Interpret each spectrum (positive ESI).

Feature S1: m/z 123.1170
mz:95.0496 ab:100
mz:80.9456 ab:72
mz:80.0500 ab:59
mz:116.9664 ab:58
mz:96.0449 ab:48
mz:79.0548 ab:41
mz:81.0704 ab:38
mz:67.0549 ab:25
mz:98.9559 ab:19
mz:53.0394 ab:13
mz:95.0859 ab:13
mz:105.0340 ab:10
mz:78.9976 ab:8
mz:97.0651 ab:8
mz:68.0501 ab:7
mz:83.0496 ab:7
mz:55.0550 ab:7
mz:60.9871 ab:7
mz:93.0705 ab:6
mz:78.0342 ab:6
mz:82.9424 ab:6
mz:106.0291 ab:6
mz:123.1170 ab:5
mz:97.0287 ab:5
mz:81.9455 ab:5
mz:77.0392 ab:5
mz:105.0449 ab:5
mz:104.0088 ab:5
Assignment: The ion is C9H15+. This scan alone may not settle the call. Elutes at 14 s.

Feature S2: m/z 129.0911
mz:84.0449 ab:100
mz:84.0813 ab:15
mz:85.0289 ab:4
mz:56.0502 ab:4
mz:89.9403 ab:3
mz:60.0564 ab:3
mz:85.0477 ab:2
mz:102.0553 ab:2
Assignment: By mass alone: 84.0813 C5H10N+, 84.0449 C4H6NO+. Formula: undetermined. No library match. Elutes at 14 s.

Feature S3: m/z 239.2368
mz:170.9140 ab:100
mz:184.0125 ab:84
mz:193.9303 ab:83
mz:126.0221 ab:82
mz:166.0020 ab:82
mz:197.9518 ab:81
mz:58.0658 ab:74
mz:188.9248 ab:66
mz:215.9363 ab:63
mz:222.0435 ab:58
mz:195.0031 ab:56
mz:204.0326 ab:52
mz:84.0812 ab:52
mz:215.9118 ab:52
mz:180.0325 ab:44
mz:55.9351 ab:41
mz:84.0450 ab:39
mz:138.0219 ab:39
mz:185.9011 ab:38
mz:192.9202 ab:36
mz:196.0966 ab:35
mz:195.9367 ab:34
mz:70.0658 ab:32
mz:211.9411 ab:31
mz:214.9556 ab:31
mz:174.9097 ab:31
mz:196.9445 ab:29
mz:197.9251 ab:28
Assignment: Formula: undetermined. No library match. Elutes at 14 s.

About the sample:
Sample origin: Mus musculus
Instrument: Q Exactive
Study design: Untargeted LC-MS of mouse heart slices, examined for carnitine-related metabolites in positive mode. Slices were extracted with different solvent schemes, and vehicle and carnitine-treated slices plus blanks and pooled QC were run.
Sample metadata: material: heart slices; method: C8 column, positive mode, Q Exactive; extract: methanol-water (1:1); latitude and longitude as deposited: 35.19 N, 97.44 W
Data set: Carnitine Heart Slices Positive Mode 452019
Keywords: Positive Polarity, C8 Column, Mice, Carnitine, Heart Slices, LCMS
